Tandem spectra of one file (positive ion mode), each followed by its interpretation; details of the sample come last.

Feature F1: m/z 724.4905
79.0548 224 C6H7+
81.0705 321 C6H9+
83.0861 66 C6H11+
91.0548 118 C7H7+
93.0704 368 C7H9+
95.0860 314 C7H11+
105.0715 105
107.0859 231 C8H11+
109.1016 153 C8H13+
113.0014 57
119.0859 113 C9H11+
121.1015 300 C9H13+
131.0873 79
133.1013 113 C10H13+
135.1169 161 C10H15+
145.1011 64 C11H13+
147.1188 83
149.1345 69
159.1188 55
161.1349 66
169.0285 112
173.1325 63 C13H17+
261.2215 93 C18H29O+
317.2484 80 C21H33O2+
335.2638 64
595.4719 999
596.4751 553
597.4862 528
Best ion formula, uncertain: C40H71NO8P+. Elutes at 462 s.

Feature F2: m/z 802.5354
79.0553 57 C6H7+
81.0705 148 C6H9+
86.0969 505 C5H12N+
87.1010 25
90.9777 24
91.0554 28
93.0714 84
95.0869 127
105.0715 21
107.0871 67
109.1026 30
121.1022 47 C9H13+
123.1181 27
133.1022 24
146.9817 999 C2H5NaO4P+
184.0733 543
385.2793 23
465.2423 21
597.4993 81
598.4974 24
618.4590 90
619.4685 487
620.4749 212
621.4855 107
743.4605 305 C41H69NaO8P+ (C3H9N lost)
744.4619 165 C40H68NNaO8P+ (C4H10 lost)
745.4902 63
802.5380 262 C44H78NNaO8P+ precursor
The ion is C44H78NNaO8P+. Class: Glycerophospholipids. Elutes at 467 s.

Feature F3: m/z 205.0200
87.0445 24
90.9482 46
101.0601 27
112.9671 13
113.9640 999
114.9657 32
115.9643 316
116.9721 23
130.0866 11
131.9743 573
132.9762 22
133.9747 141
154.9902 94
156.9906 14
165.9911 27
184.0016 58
Likely inorganic or metal-containing ion. Elutes at 469 s.

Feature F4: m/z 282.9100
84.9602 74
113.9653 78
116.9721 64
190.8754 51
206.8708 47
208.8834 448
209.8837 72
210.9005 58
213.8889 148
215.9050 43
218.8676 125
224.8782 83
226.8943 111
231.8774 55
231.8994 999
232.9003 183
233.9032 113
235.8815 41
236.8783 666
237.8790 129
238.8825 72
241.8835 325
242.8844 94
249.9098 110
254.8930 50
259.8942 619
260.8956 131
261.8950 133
Likely inorganic or metal-containing ion. Elutes at 469 s.

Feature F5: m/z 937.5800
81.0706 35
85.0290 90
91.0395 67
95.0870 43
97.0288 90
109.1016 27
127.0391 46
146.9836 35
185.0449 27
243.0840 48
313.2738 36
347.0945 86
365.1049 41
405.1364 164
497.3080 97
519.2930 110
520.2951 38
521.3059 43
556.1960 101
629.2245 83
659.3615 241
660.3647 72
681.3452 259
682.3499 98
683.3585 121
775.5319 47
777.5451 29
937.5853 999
Losses from the precursor: C6H10O5 to 775.5319. Fragments with one fitting formula: 127.0391 C6H7O3+, 109.1016 C8H13+, 97.0288 C5H5O2+, 91.0395 C3H7O3+, 85.0290 C4H5O2+, 81.0706 C6H9+. No confident formula. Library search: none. Elutes at 464 s.

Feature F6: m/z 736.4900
79.0549 208 C6H7+
81.0705 342 C6H9+
90.9771 103
91.0547 93 C7H7+
93.0704 326 C7H9+
95.0860 312 C7H11+
105.0702 85 C8H9+
107.0859 167 C8H11+
109.1015 162 C8H13+
119.0859 105 C9H11+
120.9663 785
121.1014 246 C9H13+
133.1013 87 C10H13+
135.1169 148 C10H15+
149.1327 80 C11H17+
158.9640 107
164.0082 934 C2H8NNaO4P+
226.9516 182
304.2632 124 C20H34NO+
459.1872 149
573.4873 135
574.4921 75
595.4713 999
596.4741 519
597.4855 467
693.4460 188 C37H67NaO8P+ (C2H5N lost)
694.4496 90
736.4893 227 C39H72NNaO8P+ precursor
Probably PE 34:3, C39H72NO8P, as [M+Na]+. Another ion of the same compound would help confirm this. Elutes at 466 s.

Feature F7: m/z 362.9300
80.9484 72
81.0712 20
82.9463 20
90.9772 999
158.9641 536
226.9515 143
Reads as salt cluster ion (C2H9O10SNa6+). Elutes at 467 s.

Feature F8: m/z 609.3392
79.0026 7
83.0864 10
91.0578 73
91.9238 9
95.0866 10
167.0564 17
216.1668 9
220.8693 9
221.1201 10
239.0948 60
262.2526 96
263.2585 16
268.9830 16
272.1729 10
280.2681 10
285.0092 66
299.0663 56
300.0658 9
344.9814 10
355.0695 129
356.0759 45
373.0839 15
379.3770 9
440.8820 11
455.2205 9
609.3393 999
Likely siloxane background ion. A better scan would help confirm this. Elutes at 455 s.

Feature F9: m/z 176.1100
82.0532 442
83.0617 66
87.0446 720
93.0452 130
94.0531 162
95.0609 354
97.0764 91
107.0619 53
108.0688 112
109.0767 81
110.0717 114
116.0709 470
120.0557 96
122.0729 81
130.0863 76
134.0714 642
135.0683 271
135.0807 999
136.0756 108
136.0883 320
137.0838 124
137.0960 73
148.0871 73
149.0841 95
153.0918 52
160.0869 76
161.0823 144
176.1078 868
No confident formula. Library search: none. Elutes at 454 s.

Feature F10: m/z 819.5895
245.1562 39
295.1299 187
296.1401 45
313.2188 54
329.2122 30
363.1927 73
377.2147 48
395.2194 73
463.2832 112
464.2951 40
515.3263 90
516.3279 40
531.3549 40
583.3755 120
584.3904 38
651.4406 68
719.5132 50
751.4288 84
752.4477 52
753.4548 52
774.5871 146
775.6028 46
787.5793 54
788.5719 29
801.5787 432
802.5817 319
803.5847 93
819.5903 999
Losses from the precursor: H2O to 801.5787, CO2 to 775.6028. No confident formula. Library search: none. Elutes at 457 s.

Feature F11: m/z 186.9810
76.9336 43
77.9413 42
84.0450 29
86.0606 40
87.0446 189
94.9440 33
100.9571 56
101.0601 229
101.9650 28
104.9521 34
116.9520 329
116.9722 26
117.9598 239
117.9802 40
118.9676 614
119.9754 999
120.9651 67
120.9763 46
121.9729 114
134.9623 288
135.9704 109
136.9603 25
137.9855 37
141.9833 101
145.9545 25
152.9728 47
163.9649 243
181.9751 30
Likely inorganic or metal-containing ion. Elutes at 468 s.

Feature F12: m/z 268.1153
81.0711 16
86.0615 16
87.0455 461
88.0489 12
90.9777 40
95.0867 24
97.1023 12
98.9856 65
101.0601 586 C5H9O2+
102.0638 28
123.1177 14
123.1427 10
165.0103 11
172.0968 656 C8H14NO3+ (C3H5NaO2 lost)
173.1023 60
186.1125 999 C9H16NO3+ (C2H3NaO2 lost)
187.1159 117
194.0814 51 C10H12NO3+ (CH7NaO2 lost)
200.1322 16
208.0973 46 C11H14NO3+ (H5NaO2 lost)
251.2034 15
Likely formula C11H19NO5 ([M+Na]+, ion C11H19NNaO5+). Class: Carboxylic acids and derivatives. Another ion of the same compound would help confirm this. Elutes at 453 s.

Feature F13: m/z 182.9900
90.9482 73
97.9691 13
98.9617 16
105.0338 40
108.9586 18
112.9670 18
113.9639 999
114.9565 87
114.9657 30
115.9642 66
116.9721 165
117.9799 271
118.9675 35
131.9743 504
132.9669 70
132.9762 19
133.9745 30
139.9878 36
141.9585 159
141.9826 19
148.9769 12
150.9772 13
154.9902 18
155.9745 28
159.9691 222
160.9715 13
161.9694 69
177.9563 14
Likely inorganic or metal-containing ion. Elutes at 467 s.

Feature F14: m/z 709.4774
79.0554 38
81.0706 141 C6H9+
83.0869 62
85.1021 37
93.0705 78 C7H9+
95.0860 197 C7H11+
97.1023 21
105.0714 19
107.0869 54
109.1016 75 C8H13+
121.1026 59
123.1184 63
133.1027 21
134.9819 999 CH5NaO4P+
135.1180 24
161.1346 23
175.1503 17
453.2477 51
575.5050 146 C37H67O4+
576.5131 82
595.4698 86
596.4835 20
597.4853 614
598.4884 302
599.4943 90
669.4533 57
670.4573 22
709.4777 261 C38H71NaO8P+ precursor
Likely formula C38H71O8P ([M+Na]+, ion C38H71NaO8P+). Elutes at 454 s.
Ranked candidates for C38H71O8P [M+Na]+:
- CCCCCC=CCC=CCCCCCCCC(=O)OC(COC(=O)CCCCCCCCCCCCCCC)COP(=O)(O)OC: 0.30
- CCCC=CCC=CCCCCCCCC(=O)OC(COC(=O)CCCCCCCCCCCCCCCCC)COP(=O)(O)OC: 0.07
- other: 0.63

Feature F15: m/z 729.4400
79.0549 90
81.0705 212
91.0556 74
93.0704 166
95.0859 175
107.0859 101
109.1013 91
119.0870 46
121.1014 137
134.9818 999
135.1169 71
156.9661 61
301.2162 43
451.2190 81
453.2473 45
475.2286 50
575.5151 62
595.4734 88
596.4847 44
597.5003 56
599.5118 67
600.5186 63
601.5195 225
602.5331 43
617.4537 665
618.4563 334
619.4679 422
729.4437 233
Fragments with one fitting formula: 135.1169 C10H15+, 121.1014 C9H13+, 109.1013 C8H13+, 107.0859 C8H11+, 95.0859 C7H11+, 93.0704 C7H9+, 81.0705 C6H9+, 79.0549 C6H7+. No confident formula. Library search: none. Elutes at 452 s.

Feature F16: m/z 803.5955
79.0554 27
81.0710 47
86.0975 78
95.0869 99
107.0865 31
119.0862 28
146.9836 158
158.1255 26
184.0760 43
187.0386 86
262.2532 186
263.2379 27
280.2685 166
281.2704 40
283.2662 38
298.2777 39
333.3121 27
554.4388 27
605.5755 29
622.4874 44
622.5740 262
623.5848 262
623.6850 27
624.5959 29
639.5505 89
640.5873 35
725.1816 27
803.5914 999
Fragments with one fitting formula: 119.0862 C9H11+, 107.0865 C8H11+. No confident formula. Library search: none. Elutes at 460 s.

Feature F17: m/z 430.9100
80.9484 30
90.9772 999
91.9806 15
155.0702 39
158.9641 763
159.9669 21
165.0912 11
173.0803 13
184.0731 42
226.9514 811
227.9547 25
Likely inorganic or metal-containing ion. Elutes at 466 s.

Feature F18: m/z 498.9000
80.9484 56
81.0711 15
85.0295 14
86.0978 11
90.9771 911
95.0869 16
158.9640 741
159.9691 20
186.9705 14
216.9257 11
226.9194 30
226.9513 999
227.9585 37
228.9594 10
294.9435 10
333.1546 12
Reads as salt cluster ion (C7H3O10F6Na6+). Elutes at 466 s.

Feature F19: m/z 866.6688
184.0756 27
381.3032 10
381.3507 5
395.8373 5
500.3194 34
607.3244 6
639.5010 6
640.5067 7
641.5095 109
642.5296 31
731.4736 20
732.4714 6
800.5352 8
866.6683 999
Best ion formula, uncertain: C48H93NNaO10+. A better scan would help confirm this. Elutes at 463 s.

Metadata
Species: Zea mays
MS platform: Q-Exactive
Health: healthy
Method: Q-Exactive LC-MS/MS
Dataset: 3D-Maize I
Repository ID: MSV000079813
